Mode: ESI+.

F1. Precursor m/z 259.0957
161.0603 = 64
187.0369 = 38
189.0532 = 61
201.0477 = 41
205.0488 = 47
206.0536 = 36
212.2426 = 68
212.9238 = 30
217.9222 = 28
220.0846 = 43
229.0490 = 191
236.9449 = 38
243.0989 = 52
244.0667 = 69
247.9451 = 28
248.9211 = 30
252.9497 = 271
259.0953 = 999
Best ion formula, uncertain: C15H15O4+. This scan alone may not settle the call. Eluted at 402 s.

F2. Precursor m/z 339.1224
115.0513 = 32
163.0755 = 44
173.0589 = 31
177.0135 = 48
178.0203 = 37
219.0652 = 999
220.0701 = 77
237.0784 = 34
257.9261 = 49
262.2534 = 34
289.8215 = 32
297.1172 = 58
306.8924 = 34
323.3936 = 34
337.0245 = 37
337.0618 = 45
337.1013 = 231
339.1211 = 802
Best ion formula, uncertain: C20H19O5+. (p = 0.62). Eluted at 402 s.
Peak assignments: 163.0755 C10H11O2+ | 219.0652 C12H11O4+ | 339.1211 C20H19O5+ (precursor)

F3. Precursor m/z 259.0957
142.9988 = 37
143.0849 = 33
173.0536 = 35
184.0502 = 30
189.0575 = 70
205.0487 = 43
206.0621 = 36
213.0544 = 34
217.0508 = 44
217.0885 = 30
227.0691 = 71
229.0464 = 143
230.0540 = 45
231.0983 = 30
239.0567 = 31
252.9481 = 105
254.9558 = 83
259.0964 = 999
Best ion formula, uncertain: C15H15O4+. Eluted at 403 s.

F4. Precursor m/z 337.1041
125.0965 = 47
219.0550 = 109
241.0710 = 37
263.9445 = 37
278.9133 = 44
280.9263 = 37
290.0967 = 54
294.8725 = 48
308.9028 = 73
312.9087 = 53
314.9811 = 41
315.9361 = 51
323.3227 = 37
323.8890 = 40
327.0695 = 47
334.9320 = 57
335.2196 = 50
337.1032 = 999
Best ion formula, uncertain: C18H18NaO5+. This scan alone may not settle the call. Eluted at 405 s.

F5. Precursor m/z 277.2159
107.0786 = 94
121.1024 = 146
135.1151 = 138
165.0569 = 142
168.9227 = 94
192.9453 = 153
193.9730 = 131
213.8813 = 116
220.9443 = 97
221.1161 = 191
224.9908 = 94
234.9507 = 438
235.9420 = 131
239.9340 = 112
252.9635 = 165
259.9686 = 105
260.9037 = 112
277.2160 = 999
The ion is C18H29O2+. This scan alone may not settle the call. Some main peaks are unassigned, so the spectrum may be mixed. Eluted at 405 s.

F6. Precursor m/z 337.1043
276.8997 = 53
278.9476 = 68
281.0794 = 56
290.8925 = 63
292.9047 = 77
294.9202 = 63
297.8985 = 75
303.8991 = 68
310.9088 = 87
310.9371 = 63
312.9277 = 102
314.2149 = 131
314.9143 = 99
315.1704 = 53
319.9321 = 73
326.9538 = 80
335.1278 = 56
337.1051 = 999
Best ion formula, uncertain: C20H17O5+. This scan alone may not settle the call. Eluted at 406 s.

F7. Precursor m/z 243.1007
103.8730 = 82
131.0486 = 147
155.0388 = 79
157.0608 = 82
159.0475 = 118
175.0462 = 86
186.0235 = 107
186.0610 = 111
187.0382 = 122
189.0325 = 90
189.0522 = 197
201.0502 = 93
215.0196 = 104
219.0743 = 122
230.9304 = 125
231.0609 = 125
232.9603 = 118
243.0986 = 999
Precursor loses C4H8 to 187.0382. Eluted at 406 s.

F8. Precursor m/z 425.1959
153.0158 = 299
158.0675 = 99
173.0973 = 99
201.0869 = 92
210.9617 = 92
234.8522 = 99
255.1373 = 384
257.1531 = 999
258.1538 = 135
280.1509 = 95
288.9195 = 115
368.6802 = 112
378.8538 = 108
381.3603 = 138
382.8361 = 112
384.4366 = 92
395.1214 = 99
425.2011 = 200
Best ion formula, uncertain: C25H29O6+. (p = 0.60). Eluted at 409 s.
Peak assignments: 173.0973 C12H13O+ | 255.1373 C17H19O2+ | 257.1531 C17H21O2+

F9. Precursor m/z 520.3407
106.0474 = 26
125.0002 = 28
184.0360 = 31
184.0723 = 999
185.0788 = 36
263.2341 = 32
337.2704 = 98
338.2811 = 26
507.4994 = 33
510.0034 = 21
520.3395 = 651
Probably LPC 18:2, C26H50NO7P, as [M+H]+. (p = 0.79). Eluted at 409 s.
Peak assignments: 184.0723 C5H15NO4P+ | 337.2704 C21H37O3+ | 520.3395 C26H51NO7P+ (precursor)

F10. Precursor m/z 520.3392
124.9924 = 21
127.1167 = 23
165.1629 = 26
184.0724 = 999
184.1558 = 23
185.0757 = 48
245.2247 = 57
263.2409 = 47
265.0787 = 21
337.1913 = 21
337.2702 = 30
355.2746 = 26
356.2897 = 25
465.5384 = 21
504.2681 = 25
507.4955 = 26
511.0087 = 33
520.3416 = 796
Tentatively the lipid LPC 18:2 (C26H50NO7P, [M+H]+). (p = 0.58). Eluted at 410 s.
Peak assignments: 184.0724 C5H15NO4P+ | 245.2247 C18H29+ | 520.3416 C26H51NO7P+ (precursor)

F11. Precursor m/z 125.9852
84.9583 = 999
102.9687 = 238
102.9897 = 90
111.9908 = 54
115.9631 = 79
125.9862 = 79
Likely inorganic or metal-containing ion. (p = 0.80). Eluted at 411 s.

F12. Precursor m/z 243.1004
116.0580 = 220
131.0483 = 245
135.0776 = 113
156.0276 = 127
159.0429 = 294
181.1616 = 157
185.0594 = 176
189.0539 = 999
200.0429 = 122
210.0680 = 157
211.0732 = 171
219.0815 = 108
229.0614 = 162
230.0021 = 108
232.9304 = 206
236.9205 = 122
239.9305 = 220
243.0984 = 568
Ranked ion formulas (unconfirmed): C15H15O3+ (score 0.59, explains 39%). Under C15H15O3+: peaks explained: 211.0732 C14H11O2+, 189.0539 C11H9O3+, 185.0594 C12H9O2+, 159.0429 C10H7O2+, 131.0483 C9H7O+. Precursor loses CH4O to 211.0732. Eluted at 411 s.

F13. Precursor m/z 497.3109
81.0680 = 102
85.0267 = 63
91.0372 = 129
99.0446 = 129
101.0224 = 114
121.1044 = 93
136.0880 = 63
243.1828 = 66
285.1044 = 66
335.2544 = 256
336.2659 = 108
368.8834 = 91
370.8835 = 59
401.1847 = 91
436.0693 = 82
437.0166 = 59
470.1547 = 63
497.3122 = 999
The ion is C27H45O8+. This scan alone may not settle the call. Eluted at 412 s.

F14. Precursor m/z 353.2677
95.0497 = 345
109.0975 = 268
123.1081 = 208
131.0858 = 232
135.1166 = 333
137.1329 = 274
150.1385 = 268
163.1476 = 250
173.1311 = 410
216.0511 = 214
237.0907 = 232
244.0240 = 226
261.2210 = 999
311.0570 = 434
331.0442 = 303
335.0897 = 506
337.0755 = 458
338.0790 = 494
Best ion formula, uncertain: C21H37O4+. Eluted at 413 s.

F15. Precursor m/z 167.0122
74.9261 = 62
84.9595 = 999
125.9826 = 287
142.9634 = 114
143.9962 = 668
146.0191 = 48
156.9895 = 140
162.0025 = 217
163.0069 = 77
Likely inorganic or metal-containing ion. (p = 0.80). Eluted at 415 s.

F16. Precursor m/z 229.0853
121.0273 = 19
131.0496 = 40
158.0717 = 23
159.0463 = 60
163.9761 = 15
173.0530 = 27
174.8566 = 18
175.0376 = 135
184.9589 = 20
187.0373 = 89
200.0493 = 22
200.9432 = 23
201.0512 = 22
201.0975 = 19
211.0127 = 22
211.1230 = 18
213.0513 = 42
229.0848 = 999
The ion is C14H13O3+. Eluted at 420 s.

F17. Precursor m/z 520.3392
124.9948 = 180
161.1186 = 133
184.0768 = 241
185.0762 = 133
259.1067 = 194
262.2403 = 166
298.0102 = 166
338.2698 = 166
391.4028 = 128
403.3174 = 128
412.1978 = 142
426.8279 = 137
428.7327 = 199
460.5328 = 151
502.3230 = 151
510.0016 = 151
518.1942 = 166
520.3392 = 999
Best ion formula, uncertain: C26H51NO7P+. Eluted at 421 s.

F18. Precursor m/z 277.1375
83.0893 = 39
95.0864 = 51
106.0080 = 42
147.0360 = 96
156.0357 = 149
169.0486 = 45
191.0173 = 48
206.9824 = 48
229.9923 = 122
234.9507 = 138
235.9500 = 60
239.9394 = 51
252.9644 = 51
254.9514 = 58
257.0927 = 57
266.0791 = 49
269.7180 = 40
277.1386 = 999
Small ions: 95.0864 C7H11+. Eluted at 421 s.

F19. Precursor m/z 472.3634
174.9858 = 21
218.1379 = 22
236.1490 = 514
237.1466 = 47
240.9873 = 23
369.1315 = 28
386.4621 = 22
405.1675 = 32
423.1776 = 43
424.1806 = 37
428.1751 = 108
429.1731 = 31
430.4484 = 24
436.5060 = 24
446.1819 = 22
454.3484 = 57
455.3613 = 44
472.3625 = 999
Best ion formula, uncertain: C26H50NO6+. (p = 0.78). Eluted at 422 s.
Peak assignments: 218.1379 C10H20NO4+ | 236.1490 C10H22NO5+ | 237.1466 C14H21O3+ | 454.3484 C26H48NO5+ (H2O lost) | 472.3625 C26H50NO6+ (precursor)

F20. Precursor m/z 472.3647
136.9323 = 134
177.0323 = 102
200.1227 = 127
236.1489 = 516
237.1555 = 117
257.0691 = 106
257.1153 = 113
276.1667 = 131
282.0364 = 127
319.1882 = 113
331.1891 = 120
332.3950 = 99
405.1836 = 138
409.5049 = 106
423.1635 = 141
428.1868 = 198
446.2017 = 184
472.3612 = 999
Best ion formula, uncertain: C26H50NO6+. This scan alone may not settle the call. Eluted at 424 s.

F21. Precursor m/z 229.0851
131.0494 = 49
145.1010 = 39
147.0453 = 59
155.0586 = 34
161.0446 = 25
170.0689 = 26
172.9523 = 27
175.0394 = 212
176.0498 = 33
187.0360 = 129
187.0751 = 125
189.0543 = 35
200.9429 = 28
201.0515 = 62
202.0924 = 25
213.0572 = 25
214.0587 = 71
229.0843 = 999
Ion C14H13O3+, likely [M+H]+ of C14H12O3; structure open. Eluted at 427 s.

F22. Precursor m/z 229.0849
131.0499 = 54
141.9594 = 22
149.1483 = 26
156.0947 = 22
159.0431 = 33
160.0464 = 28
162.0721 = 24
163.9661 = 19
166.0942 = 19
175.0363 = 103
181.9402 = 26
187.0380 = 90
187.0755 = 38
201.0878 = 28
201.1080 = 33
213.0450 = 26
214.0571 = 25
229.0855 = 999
Best ion formula, uncertain: C14H13O3+. Eluted at 431 s.

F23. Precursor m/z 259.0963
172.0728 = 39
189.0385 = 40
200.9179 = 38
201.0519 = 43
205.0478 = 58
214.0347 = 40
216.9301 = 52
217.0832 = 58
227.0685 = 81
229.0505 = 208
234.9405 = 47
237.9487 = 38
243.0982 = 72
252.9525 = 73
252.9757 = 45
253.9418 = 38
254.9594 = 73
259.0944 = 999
Best ion formula, uncertain: C15H15O4+. Eluted at 434 s.

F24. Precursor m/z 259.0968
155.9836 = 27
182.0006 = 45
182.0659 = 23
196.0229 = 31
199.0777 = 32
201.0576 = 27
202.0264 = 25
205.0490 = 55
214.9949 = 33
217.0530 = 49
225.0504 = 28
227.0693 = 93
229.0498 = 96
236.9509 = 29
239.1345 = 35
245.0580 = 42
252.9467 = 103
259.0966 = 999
Best ion formula, uncertain: C15H15O4+. Eluted at 436 s.

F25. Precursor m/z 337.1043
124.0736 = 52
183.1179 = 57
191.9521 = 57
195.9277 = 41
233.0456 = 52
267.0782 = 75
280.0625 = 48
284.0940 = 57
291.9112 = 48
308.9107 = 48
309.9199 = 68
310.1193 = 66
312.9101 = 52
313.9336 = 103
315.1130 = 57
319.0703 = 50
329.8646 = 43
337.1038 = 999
Best ion formula, uncertain: C18H18NaO5+. Another ion of the same compound would help confirm this. Eluted at 437 s.

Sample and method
Source: Citrus sinensis
Mass spectrometer: maXis 4G
Preparation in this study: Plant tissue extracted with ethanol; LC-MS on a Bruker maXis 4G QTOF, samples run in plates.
Material: Budwood
Hlb disease rating: 4
Health: Sick
Genotype: rootstock: Swingle
Strain: Valencia
Project: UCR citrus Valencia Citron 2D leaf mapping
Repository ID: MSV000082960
